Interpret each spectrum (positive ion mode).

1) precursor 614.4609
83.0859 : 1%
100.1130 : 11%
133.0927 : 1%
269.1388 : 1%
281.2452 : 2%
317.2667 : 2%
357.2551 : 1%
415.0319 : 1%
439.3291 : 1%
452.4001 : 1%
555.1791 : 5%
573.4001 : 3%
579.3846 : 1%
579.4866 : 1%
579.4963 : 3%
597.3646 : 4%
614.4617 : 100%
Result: Fragments with one fitting formula: 100.1130 C6H14N+, 83.0859 C6H11+. RT 4.0 min.

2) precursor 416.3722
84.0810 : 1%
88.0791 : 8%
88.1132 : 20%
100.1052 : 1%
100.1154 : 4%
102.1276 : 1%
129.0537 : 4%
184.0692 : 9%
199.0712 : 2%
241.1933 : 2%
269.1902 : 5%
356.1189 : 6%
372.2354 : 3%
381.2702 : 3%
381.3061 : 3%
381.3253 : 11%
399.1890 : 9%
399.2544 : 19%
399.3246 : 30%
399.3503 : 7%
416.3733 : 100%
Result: Tentative composition C24H50NO4+. This scan alone may not settle the call. RT 4.2 min.

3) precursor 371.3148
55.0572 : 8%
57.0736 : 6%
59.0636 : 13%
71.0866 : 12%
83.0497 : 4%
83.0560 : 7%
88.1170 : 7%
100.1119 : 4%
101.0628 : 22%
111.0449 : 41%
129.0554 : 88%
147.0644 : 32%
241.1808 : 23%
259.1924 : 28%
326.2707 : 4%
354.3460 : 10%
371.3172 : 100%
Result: Ion formula C22H43O4+; adduct and structure open. Likely class: Fatty Acyls. This scan alone may not settle the call. RT 4.2 min.
Peak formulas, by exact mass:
  m/z 371.3172 precursor
  m/z 259.1924 C14H27O4+
  m/z 241.1808 C14H25O3+
  m/z 129.0554 C6H9O3+
  m/z 111.0449 C6H7O2+
  m/z 83.0497 C5H7O+
  m/z 71.0866 C5H11+

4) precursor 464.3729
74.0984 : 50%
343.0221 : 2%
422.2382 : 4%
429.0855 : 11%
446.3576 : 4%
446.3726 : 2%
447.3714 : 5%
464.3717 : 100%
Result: Tentative composition C28H50NO4+. This scan alone may not settle the call. RT 3.8 min.

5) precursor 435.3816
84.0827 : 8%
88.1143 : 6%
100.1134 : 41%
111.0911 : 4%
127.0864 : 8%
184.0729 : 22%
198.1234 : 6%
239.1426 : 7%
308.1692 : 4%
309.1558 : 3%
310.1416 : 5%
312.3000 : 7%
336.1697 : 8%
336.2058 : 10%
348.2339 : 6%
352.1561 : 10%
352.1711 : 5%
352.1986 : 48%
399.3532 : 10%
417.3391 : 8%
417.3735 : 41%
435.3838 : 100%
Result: Losses from the precursor: H2O to 417.3735. Fragments with one fitting formula: 111.0911 C6H11N2+. RT 3.9 min.

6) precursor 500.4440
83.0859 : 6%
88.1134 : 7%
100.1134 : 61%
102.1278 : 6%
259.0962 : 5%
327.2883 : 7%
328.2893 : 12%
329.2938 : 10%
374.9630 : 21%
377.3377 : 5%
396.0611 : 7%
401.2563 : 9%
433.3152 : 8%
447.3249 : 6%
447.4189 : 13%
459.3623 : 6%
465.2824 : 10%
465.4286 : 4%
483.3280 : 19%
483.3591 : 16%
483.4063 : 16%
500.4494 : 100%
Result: Fragments with one fitting formula: 102.1278 C6H16N+, 83.0859 C6H11+. RT 3.7 min.

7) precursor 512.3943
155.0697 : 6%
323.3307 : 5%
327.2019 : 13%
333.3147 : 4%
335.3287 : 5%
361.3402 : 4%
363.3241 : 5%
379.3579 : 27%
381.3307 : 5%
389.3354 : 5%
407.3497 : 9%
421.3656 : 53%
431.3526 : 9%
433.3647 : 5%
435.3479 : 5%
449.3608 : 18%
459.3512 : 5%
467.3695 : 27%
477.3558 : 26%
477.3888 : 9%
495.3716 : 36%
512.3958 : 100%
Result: Losses from the precursor: NH3 to 495.3716. RT 3.8 min.

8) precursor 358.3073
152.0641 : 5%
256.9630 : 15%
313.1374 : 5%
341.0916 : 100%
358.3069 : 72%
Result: Ion formula C22H41NNaO+; adduct and structure open. Another ion of the same compound would help confirm this. Some main peaks are unassigned, so the spectrum may be mixed. RT 3.8 min.

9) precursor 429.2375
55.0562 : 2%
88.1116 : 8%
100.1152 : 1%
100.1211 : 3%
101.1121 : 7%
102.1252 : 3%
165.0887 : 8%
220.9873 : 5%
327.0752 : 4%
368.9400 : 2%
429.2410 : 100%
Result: Reads as siloxane background ion. This scan alone may not settle the call. RT 3.9 min.

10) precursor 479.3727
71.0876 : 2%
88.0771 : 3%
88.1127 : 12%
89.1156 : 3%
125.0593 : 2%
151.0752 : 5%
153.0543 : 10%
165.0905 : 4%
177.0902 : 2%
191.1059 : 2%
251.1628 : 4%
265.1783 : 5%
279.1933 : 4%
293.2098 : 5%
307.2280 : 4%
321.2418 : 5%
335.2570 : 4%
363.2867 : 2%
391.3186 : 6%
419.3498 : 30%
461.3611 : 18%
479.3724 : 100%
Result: Tentative composition C29H51O5+. May be an in-source fragment. RT 4.1 min.

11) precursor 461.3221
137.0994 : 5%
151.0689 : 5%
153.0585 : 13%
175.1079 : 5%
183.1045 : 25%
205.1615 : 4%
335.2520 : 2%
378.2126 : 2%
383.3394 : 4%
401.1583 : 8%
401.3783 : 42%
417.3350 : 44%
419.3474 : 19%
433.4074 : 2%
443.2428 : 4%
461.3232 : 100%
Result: Tentative composition C26H46NaO5+. Another ion of the same compound would help confirm this. RT 4.0 min.

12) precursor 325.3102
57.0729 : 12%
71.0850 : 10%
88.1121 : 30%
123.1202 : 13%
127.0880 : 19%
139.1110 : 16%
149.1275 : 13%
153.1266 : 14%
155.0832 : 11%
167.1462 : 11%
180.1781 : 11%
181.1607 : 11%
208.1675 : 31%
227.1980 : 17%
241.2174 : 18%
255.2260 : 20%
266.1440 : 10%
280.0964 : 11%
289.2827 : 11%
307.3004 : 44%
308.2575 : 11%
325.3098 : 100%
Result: Tentative composition C21H41O2+. RT 4.0 min.

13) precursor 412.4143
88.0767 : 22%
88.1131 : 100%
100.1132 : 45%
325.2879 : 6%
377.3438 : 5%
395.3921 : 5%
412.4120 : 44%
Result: Ion C26H54NO2+, likely [M+H]+ of C26H53NO2; structure open. RT 4.0 min.
Possible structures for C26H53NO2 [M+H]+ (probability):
  18% CCCCCCCCCCCCCCCCCCCC(=O)NCCCCCCO (in silico)
  11% N-(1-hydroxyhexan-2-yl)icosanamide, CCCCCCCCCCCCCCCCCCCC(=O)NC(CO)CCCC
  71% something else
Peak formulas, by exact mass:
  m/z 412.4120 precursor
  m/z 100.1132 C6H14N+
  m/z 88.1131 C5H14N+
  m/z 88.0767 C4H10NO+

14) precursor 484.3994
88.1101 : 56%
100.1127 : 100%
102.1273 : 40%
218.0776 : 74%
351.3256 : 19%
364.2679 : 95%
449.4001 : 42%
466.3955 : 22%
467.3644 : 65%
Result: Fragments with one fitting formula: 102.1273 C6H16N+, 100.1127 C6H14N+. RT 4.0 min.

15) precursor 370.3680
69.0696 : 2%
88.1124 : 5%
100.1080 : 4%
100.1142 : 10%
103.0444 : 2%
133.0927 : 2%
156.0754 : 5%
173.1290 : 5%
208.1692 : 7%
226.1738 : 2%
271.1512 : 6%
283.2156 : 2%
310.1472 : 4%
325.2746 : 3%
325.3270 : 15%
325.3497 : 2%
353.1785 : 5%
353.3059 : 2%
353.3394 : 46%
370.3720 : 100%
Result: Fragments with one fitting formula: 88.1124 C5H14N+, 69.0696 C5H9+. RT 4.0 min.

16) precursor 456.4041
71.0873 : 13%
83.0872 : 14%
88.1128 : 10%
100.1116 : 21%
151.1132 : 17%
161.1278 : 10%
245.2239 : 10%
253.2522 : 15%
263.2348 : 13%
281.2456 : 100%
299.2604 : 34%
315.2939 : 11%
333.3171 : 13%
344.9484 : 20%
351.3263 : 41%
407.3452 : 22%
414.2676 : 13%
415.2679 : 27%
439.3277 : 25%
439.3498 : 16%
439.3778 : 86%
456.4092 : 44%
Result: Tentative composition C27H54NO4+. RT 4.1 min.

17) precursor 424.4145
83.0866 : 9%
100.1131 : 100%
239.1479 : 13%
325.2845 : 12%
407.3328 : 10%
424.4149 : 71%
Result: Tentative composition C27H54NO2+. RT 4.0 min.
Peak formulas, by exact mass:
  m/z 424.4149 precursor
  m/z 100.1131 C6H14N+
  m/z 83.0866 C6H11+

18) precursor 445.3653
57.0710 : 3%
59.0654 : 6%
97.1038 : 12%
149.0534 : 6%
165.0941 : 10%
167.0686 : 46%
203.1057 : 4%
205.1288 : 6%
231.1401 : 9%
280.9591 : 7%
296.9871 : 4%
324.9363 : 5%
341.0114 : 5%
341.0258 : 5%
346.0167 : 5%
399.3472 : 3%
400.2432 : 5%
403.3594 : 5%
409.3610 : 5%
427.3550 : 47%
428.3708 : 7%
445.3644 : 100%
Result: Losses from the precursor: H2O to 427.3550. Fragments with one fitting formula: 57.0710 C4H9+. Ranked ion formulas (unconfirmed): C27H50NaO3+ (score 0.12, explains 34%). RT 3.7 min.

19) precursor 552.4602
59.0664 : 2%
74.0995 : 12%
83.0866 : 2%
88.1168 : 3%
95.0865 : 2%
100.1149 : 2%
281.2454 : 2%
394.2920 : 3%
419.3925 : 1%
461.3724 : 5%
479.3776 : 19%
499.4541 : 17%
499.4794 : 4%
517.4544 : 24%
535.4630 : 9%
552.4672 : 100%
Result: Fragments with one fitting formula: 95.0865 C7H11+, 83.0866 C6H11+. RT 4.1 min.

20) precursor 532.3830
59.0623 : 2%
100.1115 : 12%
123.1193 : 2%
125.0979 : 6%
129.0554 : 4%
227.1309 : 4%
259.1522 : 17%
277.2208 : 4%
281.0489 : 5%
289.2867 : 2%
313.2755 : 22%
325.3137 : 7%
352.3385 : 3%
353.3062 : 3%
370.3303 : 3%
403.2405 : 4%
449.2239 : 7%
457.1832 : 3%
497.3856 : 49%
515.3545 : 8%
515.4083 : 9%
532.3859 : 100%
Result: Fragments with one fitting formula: 129.0554 C6H9O3+, 100.1115 C6H14N+. RT 4.1 min.

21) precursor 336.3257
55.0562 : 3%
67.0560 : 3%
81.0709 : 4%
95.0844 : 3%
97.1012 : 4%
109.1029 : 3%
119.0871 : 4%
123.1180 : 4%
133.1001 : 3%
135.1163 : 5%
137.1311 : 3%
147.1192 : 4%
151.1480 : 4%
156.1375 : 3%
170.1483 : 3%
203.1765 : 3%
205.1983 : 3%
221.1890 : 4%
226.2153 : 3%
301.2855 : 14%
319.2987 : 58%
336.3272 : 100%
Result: Tentative composition C22H42NO+. RT 3.8 min.
Peak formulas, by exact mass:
  m/z 336.3272 precursor
  m/z 319.2987 C22H39O+ (loss of NH3)
  m/z 151.1480 C11H19+
  m/z 135.1163 C10H15+
  m/z 123.1180 C9H15+
  m/z 97.1012 C7H13+
  m/z 81.0709 C6H9+

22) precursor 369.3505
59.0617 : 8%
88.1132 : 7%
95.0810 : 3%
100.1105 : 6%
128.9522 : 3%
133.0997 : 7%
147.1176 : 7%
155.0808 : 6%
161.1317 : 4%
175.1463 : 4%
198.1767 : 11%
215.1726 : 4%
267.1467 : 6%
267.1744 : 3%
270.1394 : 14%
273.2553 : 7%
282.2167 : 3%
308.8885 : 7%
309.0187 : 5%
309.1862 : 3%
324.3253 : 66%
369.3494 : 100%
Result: Fragments with one fitting formula: 147.1176 C11H15+, 88.1132 C5H14N+. RT 4.1 min.

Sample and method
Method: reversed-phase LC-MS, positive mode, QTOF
Run type: pooled QC
Project: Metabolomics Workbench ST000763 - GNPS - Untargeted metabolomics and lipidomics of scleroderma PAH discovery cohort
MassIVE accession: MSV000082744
